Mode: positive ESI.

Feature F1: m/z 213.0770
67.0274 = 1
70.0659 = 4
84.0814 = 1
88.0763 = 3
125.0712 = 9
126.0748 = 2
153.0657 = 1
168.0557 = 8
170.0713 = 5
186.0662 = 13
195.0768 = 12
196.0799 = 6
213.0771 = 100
Unknown. RT 0.4 min.

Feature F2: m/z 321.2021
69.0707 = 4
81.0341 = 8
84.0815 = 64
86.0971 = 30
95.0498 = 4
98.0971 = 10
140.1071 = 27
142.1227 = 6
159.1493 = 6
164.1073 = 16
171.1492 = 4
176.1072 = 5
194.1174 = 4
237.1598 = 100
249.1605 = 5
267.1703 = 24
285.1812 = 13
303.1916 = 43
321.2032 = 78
Not annotated. RT 0.4 min.

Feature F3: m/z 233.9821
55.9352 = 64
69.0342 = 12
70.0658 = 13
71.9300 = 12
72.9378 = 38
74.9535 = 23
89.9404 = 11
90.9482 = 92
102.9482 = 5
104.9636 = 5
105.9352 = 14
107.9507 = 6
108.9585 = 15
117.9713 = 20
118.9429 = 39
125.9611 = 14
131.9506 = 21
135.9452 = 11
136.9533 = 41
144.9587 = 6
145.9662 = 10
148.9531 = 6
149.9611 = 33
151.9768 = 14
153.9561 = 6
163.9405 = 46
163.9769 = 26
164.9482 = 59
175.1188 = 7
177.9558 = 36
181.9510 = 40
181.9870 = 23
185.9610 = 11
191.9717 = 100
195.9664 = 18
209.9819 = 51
Likely inorganic or metal-containing ion. RT 0.5 min.

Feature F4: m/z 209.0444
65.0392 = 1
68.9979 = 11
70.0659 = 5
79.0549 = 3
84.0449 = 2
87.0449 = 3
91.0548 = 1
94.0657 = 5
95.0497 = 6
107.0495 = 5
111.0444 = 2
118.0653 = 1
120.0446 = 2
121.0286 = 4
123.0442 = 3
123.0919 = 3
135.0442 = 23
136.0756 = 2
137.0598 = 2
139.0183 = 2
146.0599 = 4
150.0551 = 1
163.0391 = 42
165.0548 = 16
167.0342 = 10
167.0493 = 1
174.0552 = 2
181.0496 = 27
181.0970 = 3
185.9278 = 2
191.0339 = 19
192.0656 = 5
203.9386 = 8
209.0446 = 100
No annotation. RT 0.5 min.

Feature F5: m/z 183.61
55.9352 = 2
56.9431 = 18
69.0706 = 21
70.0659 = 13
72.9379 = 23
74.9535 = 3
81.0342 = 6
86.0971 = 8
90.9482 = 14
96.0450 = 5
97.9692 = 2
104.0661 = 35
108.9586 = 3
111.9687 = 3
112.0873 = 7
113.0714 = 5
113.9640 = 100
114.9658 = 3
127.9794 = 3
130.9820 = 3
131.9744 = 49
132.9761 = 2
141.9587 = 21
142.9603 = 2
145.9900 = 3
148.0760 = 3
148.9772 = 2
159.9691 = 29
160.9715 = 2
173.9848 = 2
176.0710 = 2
No annotation. RT 0.5 min.

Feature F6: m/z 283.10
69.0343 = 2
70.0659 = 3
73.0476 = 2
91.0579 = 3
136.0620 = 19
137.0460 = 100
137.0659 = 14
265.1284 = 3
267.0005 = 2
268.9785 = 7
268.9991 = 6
Not annotated. RT 0.6 min.

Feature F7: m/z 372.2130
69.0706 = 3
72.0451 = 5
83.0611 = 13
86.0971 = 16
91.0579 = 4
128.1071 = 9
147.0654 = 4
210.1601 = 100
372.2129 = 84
Unassigned. RT 0.7 min.

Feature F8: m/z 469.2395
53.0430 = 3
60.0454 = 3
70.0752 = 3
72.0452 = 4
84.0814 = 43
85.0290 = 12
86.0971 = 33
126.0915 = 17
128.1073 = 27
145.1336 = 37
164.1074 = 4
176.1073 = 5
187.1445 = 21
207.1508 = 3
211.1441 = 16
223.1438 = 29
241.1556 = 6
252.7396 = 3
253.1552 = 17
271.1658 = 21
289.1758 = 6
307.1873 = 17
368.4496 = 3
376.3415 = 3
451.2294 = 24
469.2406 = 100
Unassigned. RT 0.8 min.

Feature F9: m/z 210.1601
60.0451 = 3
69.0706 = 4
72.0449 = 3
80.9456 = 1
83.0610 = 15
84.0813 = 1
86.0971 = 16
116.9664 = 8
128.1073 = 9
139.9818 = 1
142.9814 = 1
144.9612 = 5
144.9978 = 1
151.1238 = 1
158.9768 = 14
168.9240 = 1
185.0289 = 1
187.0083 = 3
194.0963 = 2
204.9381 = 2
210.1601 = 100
Unknown. RT 0.9 min.

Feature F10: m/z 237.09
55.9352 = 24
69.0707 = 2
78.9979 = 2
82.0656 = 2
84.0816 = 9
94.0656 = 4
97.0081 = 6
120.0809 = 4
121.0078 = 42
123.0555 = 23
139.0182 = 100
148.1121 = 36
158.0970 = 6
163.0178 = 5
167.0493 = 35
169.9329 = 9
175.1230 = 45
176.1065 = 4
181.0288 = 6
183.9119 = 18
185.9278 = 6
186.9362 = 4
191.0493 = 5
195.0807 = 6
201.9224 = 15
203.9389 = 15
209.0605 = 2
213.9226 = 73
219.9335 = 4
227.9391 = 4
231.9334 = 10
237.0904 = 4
No confident match or formula. RT 0.9 min.

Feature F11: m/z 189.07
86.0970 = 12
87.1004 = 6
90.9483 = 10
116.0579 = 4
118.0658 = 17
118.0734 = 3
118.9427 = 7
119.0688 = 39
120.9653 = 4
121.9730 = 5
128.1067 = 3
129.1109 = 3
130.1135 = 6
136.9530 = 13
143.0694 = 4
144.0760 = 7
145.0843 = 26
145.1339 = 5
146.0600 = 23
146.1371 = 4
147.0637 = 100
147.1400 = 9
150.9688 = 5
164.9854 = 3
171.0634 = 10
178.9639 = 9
No annotation. RT 1.0 min.

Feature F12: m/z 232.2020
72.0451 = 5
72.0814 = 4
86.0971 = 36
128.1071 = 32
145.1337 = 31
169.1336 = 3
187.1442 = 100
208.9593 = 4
No annotation. RT 1.1 min.

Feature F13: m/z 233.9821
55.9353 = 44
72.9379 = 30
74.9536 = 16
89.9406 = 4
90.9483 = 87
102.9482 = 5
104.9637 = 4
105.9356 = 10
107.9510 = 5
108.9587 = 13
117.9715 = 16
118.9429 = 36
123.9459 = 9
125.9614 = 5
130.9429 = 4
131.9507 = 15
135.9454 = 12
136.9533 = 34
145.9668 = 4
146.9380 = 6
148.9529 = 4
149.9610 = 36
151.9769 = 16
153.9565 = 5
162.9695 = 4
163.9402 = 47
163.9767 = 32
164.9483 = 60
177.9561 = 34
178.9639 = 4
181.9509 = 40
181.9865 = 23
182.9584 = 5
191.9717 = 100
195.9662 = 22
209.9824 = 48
Likely inorganic or metal-containing ion. RT 1.1 min.

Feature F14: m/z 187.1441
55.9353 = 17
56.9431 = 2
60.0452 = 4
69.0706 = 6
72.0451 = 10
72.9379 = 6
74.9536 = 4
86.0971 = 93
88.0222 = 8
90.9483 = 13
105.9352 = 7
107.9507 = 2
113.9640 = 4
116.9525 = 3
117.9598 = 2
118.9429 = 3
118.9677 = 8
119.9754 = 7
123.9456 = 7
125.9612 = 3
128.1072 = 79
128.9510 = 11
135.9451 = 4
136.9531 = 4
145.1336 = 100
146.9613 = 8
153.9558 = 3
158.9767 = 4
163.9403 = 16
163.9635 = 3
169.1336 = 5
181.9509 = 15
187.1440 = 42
Unknown. RT 1.2 min.

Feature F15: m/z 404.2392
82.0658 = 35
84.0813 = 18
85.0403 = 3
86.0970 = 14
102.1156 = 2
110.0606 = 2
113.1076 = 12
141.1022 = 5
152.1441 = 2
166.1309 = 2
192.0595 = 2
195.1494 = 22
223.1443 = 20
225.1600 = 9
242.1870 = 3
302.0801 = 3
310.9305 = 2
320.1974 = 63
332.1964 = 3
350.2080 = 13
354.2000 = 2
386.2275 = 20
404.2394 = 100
No confident match or formula. RT 1.2 min.

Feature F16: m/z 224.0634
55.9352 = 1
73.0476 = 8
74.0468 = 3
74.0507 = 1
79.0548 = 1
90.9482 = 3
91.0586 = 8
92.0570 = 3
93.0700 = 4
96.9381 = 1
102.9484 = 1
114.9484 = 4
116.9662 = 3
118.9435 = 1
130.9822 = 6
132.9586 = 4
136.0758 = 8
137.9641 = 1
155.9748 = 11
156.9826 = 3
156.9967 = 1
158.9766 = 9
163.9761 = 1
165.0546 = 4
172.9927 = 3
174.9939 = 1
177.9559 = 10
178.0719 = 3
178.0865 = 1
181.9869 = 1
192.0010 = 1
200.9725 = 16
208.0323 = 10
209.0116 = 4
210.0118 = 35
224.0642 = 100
No confident match or formula. RT 1.2 min.

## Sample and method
Organisms in the study include: Alternaria alternata, Alternaria chartarum, Alternaria tenuissima, Arthrinium phaeospermum
Mass spectrometer: Q Exactive Plus
Preparation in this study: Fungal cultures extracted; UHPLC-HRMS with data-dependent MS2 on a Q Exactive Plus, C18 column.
Method: UHPLC-HRMS ddMS2 C18 Q Exactive Plus
Study: environmental fungi dataset 01
Keywords: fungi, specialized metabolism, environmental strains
